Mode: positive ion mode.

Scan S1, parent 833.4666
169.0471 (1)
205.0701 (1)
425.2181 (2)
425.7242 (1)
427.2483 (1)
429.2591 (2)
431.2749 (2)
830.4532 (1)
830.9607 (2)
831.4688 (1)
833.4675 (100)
Tentative composition C43H70NaO14+. This scan alone may not settle the call. Elutes at 5.5 min.

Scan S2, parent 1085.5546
91.0398 (5)
127.0379 (8) [C6H7O3+]
141.0168 (10) [C6H5O4+]
145.0491 (39) [C6H9O4+]
163.0598 (22) [C6H11O5+]
201.1626 (9) [C15H21+]
203.1790 (10) [C15H23+]
205.1577 (5) [C14H21O+]
217.1958 (9)
365.3206 (6) [C27H41+]
405.3494 (22) [C30H45+]
406.3545 (9)
423.3629 (100) [C30H47O+]
424.3663 (28)
441.3718 (7) [C30H49O2+]
567.4026 (14)
581.3839 (9)
599.3989 (13) [C29H59O12+]
Tentatively CC1=C(O)C(=O)CC(OC2CC(C)(C)CC3C4=CCC5C6(C)CCC(OC7OC(C(=O)O)C(O)C(O)C7OC7OC(CO)C(O)C(O)C7OC7OC(CO)C(O)C(O)C7O)C(C)(CO)C6CCC5(C)C4(C)CCC23C)O1 or a related isomer (C54H84O22, [M+H]+). (p = 0.70). Elutes at 5.6 min.
Possible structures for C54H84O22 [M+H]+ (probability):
- CC1=C(O)C(=O)CC(OC2CC(C)(C)CC3C4=CCC5C6(C)CCC(OC7OC(C(=O)O)C(O)C(O)C7OC7OC(CO)C(O)C(O)C7OC7OC(CO)C(O)C(O)C7O)C(C)(CO)C6CCC5(C)C4(C)CCC23C)O1 70%
- CC1=C(O)C(=O)CC(OC23CCC(C)(C)CC2C2=CCC4C5(C)CCC(OC6OC(C(=O)O)C(O)C(O)C6OC6OC(CO)C(O)C(O)C6OC6OC(CO)C(O)C(O)C6O)C(C)(CO)C5CCC4(C)C2(C)CC3C)O1 7%
- other 23%

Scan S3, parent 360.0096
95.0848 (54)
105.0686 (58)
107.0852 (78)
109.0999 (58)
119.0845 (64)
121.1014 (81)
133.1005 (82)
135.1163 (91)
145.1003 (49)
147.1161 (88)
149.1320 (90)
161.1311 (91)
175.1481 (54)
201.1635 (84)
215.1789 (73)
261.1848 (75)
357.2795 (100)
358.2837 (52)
By mass alone: 149.1320 C11H17+, 147.1161 C11H15+, 145.1003 C11H13+, 135.1163 C10H15+, 133.1005 C10H13+, 121.1014 C9H13+, 119.0845 C9H11+, 107.0852 C8H11+, 95.0848 C7H11+. Elutes at 5.7 min.

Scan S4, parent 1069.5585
127.0383 (9) [C6H7O3+]
129.0542 (5) [C6H9O3+]
141.0173 (8) [C6H5O4+]
145.0492 (30) [C6H9O4+]
147.0648 (7) [C6H11O4+]
201.1631 (5) [C15H21+]
203.1789 (6) [C15H23+]
217.1944 (11) [C16H25+]
365.3212 (6)
405.3517 (25) [C30H45+]
406.3553 (8)
423.3625 (100) [C30H47O+]
424.3661 (32)
441.3727 (6) [C30H49O2+]
567.4030 (12)
568.4081 (6)
581.3829 (7)
599.3945 (9) [C36H55O7+]
[M+H]+ of C54H84O21; probably Soyasaponin bg, CC1=C(O)C(=O)CC(OC2CC(C)(C)CC3C4=CCC5C6(C)CCC(OC7OC(C(=O)O)C(O)C(O)C7OC7OC(CO)C(O)C(O)C7OC7OC(C)C(O)C(O)C7O)C(C)(CO)C6CCC5(C)C4(C)CCC23C)O1 or a near isomer. (p = 0.72). Elutes at 5.7 min.
Possible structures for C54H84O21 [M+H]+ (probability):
- Soyasaponin bg, CC1=C(O)C(=O)CC(OC2CC(C)(C)CC3C4=CCC5C6(C)CCC(OC7OC(C(=O)O)C(O)C(O)C7OC7OC(CO)C(O)C(O)C7OC7OC(C)C(O)C(O)C7O)C(C)(CO)C6CCC5(C)C4(C)CCC23C)O1 72%
- other 28%

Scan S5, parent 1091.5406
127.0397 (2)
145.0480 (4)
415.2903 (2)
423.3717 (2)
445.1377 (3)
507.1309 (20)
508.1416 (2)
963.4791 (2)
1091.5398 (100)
[M+Na]+ of C54H84O21; probably Soyasaponin bg, CC1=C(O)C(=O)CC(OC2CC(C)(C)CC3C4=CCC5C6(C)CCC(OC7OC(C(=O)O)C(O)C(O)C7OC7OC(CO)C(O)C(O)C7OC7OC(C)C(O)C(O)C7O)C(C)(CO)C6CCC5(C)C4(C)CCC23C)O1 or a near isomer. (p = 0.74). Elutes at 5.7 min.
Possible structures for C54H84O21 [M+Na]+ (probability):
- Soyasaponin bg, CC1=C(O)C(=O)CC(OC2CC(C)(C)CC3C4=CCC5C6(C)CCC(OC7OC(C(=O)O)C(O)C(O)C7OC7OC(CO)C(O)C(O)C7OC7OC(C)C(O)C(O)C7O)C(C)(CO)C6CCC5(C)C4(C)CCC23C)O1 74%
- other 26%

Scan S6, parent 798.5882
355.2646 (6)
371.2573 (10) [C24H35O3+]
373.2737 (10) [C24H37O3+]
389.2695 (6)
391.2826 (12) [C24H39O4+]
411.2507 (100) [C26H35O4+]
412.2538 (25)
413.2657 (73) [C26H37O4+]
414.2694 (11)
Ion C48H80NO8+, likely [2M+NH4]+ of C24H38O4; structure open. Another ion of the same compound would help confirm this. (p = 0.78). Elutes at 5.8 min.

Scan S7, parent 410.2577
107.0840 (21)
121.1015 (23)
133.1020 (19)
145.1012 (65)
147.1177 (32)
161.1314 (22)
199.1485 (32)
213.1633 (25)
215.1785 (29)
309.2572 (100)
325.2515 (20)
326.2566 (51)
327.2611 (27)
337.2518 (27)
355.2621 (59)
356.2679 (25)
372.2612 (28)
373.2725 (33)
By mass alone: 161.1314 C12H17+, 145.1012 C11H13+, 121.1015 C9H13+. Elutes at 5.8 min.

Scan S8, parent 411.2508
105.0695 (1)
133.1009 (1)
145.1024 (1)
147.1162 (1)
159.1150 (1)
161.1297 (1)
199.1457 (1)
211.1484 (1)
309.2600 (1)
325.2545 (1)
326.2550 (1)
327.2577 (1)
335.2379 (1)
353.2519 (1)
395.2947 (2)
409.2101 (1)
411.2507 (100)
Ion C24H36NaO4+, likely [M+Na]+ of C24H36O4; structure open. Elutes at 5.8 min.

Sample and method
Species: Acinonyx jubatus
Mass spectrometer: maXis
Study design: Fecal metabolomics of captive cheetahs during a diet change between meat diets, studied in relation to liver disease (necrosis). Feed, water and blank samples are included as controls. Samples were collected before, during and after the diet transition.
This injection: material: feces; treatment: diet change to new meat diet; time: DAY 15; health: healthy; method: C18 positive ESI maXis
Data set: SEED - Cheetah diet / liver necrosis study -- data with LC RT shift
